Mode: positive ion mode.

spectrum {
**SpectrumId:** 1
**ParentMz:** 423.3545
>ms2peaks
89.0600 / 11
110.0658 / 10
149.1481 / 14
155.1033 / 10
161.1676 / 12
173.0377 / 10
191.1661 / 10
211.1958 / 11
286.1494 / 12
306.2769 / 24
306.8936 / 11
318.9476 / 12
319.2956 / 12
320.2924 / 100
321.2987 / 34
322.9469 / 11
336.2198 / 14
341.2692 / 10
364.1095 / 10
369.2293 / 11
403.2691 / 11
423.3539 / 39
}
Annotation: Best ion formula, uncertain: C25H47N2O3+. This scan alone may not settle the call. Retention time: 352 s.

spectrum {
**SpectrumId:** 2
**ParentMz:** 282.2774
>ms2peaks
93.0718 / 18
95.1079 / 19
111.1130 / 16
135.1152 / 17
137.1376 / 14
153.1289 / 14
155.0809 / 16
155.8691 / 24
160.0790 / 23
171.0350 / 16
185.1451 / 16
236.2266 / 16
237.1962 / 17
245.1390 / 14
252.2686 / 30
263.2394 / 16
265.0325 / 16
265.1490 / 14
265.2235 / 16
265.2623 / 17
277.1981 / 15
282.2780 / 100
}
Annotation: Best ion formula, uncertain: C18H36NO+. Much of the strong signal is not assigned to this ion. Retention time: 340 s.

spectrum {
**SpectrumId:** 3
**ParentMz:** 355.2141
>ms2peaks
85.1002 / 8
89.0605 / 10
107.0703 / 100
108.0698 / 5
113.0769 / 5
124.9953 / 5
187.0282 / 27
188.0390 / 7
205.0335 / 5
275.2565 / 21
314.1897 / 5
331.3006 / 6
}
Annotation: Mass differences fit SO3 to 275.2565. Small ions: 107.0703 C4H11O3+, 89.0605 C4H9O2+, 85.1002 C6H13+. Retention time: 356 s.

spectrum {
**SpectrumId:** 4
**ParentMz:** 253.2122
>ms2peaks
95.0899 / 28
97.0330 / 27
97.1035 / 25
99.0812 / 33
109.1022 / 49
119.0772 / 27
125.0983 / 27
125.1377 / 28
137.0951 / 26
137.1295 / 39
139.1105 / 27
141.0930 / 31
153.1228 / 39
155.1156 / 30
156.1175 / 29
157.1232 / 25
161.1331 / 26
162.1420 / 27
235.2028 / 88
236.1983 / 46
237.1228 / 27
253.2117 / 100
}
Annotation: Mass differences fit H2O to 235.2028. Retention time: 346 s.

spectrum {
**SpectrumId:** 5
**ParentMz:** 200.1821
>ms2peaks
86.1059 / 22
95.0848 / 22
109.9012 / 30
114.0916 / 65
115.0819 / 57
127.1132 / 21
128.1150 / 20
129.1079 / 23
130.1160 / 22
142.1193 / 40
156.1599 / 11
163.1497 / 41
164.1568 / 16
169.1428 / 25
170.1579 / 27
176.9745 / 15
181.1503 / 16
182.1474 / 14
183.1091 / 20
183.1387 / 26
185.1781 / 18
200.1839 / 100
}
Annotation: Unknown. Retention time: 358 s.

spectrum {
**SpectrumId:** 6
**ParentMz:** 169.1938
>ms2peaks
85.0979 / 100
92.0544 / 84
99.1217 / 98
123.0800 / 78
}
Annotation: Best ion formula, uncertain: C12H25+. This scan alone may not settle the call. Much of the strong signal is not assigned to this ion. Retention time: 346 s.

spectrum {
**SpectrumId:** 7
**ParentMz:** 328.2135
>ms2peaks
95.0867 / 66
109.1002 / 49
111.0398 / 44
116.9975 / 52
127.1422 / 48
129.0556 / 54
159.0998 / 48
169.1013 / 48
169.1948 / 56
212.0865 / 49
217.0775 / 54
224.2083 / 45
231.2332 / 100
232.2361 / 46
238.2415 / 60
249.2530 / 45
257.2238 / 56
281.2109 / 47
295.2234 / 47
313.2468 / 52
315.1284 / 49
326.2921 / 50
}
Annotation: Best ion formula, uncertain: C17H30NO5+. This spectrum alone may not be enough to confirm it. Much of the strong signal is not assigned to this ion. Retention time: 347 s.

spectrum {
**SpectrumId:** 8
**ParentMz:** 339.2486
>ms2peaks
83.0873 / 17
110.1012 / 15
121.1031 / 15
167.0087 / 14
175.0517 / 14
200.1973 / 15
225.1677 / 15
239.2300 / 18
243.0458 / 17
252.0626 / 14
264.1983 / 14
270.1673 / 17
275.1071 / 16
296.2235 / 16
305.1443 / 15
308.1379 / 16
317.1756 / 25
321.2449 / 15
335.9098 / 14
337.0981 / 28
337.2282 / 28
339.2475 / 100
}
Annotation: Composition C18H36NaO4+; not identified further. This ion alone may not settle the call. Much of the strong signal is not assigned to this ion. Retention time: 338 s.

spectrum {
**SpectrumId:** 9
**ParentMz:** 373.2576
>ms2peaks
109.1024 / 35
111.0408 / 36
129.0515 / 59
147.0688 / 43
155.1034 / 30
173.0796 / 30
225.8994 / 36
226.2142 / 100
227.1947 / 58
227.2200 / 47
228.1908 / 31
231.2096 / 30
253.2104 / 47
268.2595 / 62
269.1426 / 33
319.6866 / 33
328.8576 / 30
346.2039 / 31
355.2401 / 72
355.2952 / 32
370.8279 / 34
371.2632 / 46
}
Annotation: Best ion formula, uncertain: C20H37O6+. This scan alone may not settle the call. Much of the strong signal is not assigned to this ion. Retention time: 354 s.

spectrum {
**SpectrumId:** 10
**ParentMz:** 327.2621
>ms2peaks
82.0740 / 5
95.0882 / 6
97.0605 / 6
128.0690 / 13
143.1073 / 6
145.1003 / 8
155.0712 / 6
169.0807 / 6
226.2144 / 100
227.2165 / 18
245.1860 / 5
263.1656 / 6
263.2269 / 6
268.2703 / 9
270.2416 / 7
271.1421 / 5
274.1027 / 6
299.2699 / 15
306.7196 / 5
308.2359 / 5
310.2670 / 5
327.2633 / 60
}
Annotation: C18H35N2O3+; most likely C18H34N2O3 as [M+H]+. No structure assigned. This scan alone may not settle the call. Estimated probability 0.76. Retention time: 337 s.
Peaks:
  143.1073 C8H15O2+
  145.1003 C11H13+
  226.2144 C14H28NO+
  245.1860 C12H25N2O3+
  270.2416 C16H32NO2+
  299.2699 C17H35N2O2+
  327.2633 precursor

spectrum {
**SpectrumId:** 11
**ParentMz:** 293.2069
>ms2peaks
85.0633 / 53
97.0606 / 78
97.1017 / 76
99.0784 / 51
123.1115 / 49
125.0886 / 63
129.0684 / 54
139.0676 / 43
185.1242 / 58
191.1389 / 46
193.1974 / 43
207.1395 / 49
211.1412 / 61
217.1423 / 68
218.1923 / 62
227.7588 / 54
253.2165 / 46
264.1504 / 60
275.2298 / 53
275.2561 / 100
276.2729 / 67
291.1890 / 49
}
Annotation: Small ions: 97.1017 C7H13+. Retention time: 357 s.

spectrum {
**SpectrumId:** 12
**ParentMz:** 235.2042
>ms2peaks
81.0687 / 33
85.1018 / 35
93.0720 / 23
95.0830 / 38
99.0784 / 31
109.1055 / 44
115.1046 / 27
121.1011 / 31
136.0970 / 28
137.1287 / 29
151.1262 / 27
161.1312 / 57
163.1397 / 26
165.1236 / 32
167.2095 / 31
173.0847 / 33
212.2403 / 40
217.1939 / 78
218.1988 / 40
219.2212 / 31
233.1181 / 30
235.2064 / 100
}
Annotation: Composition C16H27O+; not identified further. Much of the strong signal is not assigned to this ion. Retention time: 357 s.

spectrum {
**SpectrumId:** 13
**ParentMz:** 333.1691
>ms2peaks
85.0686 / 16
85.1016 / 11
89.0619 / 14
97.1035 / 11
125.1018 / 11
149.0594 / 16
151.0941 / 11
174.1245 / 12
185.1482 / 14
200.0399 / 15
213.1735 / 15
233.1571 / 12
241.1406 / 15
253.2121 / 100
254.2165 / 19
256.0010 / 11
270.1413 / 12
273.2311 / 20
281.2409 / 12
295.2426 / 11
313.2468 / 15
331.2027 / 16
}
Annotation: Mass differences fit SO3 to 253.2121. Small ions: 85.1016 C6H13+. Retention time: 349 s.

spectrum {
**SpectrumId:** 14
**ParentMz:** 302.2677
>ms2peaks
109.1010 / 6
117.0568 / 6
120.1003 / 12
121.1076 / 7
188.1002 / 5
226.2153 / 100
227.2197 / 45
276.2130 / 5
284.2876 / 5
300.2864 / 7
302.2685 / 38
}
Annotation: Best ion formula, uncertain: C17H36NO3+. Estimated probability 0.61. Retention time: 344 s.
Peaks:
  109.1010 C8H13+
  226.2153 C14H28NO+
  302.2685 precursor

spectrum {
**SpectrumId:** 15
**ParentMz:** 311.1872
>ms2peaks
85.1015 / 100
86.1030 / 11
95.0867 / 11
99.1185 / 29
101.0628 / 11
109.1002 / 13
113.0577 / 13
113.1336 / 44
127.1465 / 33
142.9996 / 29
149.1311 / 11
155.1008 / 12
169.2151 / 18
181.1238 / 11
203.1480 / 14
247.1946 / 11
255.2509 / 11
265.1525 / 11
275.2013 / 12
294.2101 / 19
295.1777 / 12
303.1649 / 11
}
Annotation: Small ions: 109.1002 C8H13+, 85.1015 C6H13+. Retention time: 347 s.

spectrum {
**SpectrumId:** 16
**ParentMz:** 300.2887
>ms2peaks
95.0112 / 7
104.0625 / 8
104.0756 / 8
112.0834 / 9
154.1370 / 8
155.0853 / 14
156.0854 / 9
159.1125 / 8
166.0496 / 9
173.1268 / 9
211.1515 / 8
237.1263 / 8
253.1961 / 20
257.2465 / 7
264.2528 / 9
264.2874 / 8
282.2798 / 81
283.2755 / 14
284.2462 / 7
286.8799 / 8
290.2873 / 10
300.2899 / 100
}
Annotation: Composition C18H38NO2+; not identified further. Retention time: 341 s.

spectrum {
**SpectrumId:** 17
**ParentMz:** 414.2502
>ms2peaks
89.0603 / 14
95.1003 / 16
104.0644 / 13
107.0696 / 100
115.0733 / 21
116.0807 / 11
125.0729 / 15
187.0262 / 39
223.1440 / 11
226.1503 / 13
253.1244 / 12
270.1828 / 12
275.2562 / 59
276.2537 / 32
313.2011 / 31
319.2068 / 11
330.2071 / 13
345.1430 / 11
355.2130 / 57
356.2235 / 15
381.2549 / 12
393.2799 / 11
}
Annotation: Best ion formula, uncertain: C18H40NO7S+. This scan alone may not settle the call. Estimated probability 0.73. Retention time: 360 s.
Peaks:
  89.0603 C4H9O2+
  107.0696 C4H11O3+
  187.0262 C4H11O6S+
  275.2562 C16H35O3+
  276.2537 C15H34NO3+
  313.2011 C17H29O5+
  330.2071 C17H32NO3S+
  355.2130 C16H35O6S+

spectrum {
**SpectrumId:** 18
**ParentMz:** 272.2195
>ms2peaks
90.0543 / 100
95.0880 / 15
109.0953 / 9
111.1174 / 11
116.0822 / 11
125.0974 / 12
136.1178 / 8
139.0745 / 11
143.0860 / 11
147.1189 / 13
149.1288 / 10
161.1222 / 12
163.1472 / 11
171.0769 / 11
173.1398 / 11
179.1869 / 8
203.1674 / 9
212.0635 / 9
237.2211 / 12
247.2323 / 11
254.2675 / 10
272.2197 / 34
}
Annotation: Best ion formula, uncertain: C15H30NO3+. This scan alone may not settle the call. Estimated probability 0.80. Retention time: 354 s.
Peaks:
  90.0543 C3H8NO2+
  111.1174 C8H15+
  139.0745 C8H11O2+
  143.0860 C11H11+
  163.1472 C12H19+
  272.2197 precursor

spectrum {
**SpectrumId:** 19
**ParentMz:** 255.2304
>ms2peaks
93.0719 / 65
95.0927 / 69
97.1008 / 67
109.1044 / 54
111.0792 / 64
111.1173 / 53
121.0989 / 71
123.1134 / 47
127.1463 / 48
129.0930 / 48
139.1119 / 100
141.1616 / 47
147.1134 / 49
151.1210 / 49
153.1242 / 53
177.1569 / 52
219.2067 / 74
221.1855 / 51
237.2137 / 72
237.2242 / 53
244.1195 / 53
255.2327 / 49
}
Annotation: Composition C16H31O2+; not identified further. Much of the strong signal is not assigned to this ion. Retention time: 351 s.

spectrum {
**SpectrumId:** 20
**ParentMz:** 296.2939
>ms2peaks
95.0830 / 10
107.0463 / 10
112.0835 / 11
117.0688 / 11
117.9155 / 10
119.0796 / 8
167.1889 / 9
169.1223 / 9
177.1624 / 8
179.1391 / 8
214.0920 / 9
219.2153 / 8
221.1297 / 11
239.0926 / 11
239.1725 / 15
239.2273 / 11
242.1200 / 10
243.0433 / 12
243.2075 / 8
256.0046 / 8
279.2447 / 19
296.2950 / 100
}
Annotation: Best ion formula, uncertain: C19H38NO+. This scan alone may not settle the call. Retention time: 357 s.

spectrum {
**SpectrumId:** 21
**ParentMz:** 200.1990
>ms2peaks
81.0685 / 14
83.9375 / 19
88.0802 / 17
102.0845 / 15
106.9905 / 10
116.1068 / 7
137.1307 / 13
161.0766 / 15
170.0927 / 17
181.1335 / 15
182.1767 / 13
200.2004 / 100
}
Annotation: Best ion formula, uncertain: C12H26NO+. This scan alone may not settle the call. Retention time: 346 s.

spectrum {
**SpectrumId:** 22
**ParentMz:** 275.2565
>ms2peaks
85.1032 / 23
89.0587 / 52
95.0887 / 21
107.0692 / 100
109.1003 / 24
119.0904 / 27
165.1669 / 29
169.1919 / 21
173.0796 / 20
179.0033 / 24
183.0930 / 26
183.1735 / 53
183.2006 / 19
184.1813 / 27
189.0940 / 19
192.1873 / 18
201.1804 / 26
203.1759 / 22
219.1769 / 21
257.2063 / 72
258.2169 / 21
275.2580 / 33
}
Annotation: Best ion formula, uncertain: C16H35O3+. This scan alone may not settle the call. Much of the strong signal is not assigned to this ion. Retention time: 358 s.

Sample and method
Source: Homo sapiens
Mass spectrometer: maXis
Sample: extract: ethanol-water (1:1); material: skin swab, index finger; clinical group: healthy; method: C18 reverse phase, ESI positive, maXis Impact HD
Title: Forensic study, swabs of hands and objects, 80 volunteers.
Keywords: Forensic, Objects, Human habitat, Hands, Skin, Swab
